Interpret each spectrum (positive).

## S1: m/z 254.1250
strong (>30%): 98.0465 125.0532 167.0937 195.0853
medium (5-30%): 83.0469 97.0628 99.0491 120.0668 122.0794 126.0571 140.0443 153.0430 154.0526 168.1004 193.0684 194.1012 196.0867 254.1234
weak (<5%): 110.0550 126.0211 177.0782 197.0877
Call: Small ions: 140.0443 C5H6N3O2+, 122.0794 C4H12NO3+. No formula scored well. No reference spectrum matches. RT 0.3 min.

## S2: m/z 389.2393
strong (>30%): 84.0809 [C5H10N+] 129.1018 [C6H13N2O+] 197.1645 [C11H21N2O+]
medium (5-30%): 86.0955 [C5H12N+] 96.0844 114.0927 130.0486 [C5H8NO3+] 133.0661 143.0807 [C6H11N2O2+] 152.1452 169.1740 198.1672 214.1915 [C11H24N3O+] 215.1345 223.0650 [C5H11N4O6+] 224.1740 [C12H22N3O+] 225.1754 241.0791 241.1069 [C12H17O5+] 242.1868 261.1192 [C9H17N4O5+] 261.1436 [C11H21N2O5+]
Call: Ion formula probably C17H33N4O6+. RT 0.5 min.
Candidates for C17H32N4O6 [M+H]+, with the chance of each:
  Lys-Leu-Glu, CC(C)CC(NC(=O)C(N)CCCCN)C(=O)NC(CCC(=O)O)C(=O)O, p=0.14
  Leu-Lys-Glu, CC(C)CC(N)C(=O)NC(CCCCN)C(=O)NC(CCC(=O)O)C(=O)O, p=0.10
  Lys-Ile-Glu, CCC(C)C(NC(=O)C(N)CCCCN)C(=O)NC(CCC(=O)O)C(=O)O, p=0.08
  Lys-Glu-Ile, CCC(C)C(NC(=O)C(CCC(=O)O)NC(=O)C(N)CCCCN)C(=O)O, p=0.07
  Ile-Lys-Glu, CCC(C)C(N)C(=O)NC(CCCCN)C(=O)NC(CCC(=O)O)C(=O)O, p=0.03
  something else, p=0.58

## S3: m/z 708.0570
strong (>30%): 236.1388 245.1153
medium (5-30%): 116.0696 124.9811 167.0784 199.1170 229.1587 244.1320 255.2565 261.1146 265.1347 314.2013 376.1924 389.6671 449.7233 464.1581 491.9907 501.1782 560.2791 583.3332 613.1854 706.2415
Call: Small ions: 116.0696 C5H10NO2+. No formula scored well. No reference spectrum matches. RT 5.2 min.

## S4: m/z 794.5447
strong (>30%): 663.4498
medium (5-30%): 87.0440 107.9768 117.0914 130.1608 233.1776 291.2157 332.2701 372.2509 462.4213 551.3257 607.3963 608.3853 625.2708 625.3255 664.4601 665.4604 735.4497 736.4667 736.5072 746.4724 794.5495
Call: Small ions: 117.0914 C6H13O2+, 87.0440 C4H7O2+. No formula scored well. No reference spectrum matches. RT 10.3 min.

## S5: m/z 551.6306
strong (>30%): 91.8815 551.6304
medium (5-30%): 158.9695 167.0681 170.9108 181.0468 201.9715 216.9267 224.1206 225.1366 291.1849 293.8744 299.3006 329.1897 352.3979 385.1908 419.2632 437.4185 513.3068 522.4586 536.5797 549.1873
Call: Ion formula probably C38H80N+. The selected precursor is its M+1 isotope peak. RT 10.5 min.

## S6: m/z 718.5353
strong (>30%): 130.1585 [C8H20N+] 474.3176 [C21H49NO8P+] 475.3122 530.3727 586.4377 587.4445
medium (5-30%): 89.0622 137.1442 146.9805 265.2592 311.1078 315.2696 [C22H35O+] 353.8060 474.3939 531.3734 576.5113 [C33H71NO4P+] 577.5211 [C37H69O4+] 578.5216 [C33H73NO4P+] 579.3878 633.3686 662.4061 714.4993
Call: Probably PE 34:1, C39H76NO8P, as [M+H]+. RT 11.8 min.

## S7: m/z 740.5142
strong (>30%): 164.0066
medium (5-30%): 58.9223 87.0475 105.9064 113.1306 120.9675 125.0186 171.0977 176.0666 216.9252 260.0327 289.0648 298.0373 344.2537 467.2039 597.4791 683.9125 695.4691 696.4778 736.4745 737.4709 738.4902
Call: Ion formula probably C39H76NNaO8P+. A better scan would help confirm this. RT 12.6 min.

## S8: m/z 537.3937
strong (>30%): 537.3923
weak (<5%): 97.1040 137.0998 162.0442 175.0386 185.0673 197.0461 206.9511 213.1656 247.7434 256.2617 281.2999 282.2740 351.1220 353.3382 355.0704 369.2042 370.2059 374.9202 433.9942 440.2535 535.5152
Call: Ion formula probably C35H53O4+. RT 12.8 min.

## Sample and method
Organism listed for the study: Homo sapiens
Mass spectrometer: maXis
Preparation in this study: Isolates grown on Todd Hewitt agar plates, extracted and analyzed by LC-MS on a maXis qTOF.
Medium: Todd Hewitt agar
Material: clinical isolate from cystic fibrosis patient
Data set: CF Strains Todd Hewitt Agar
Repository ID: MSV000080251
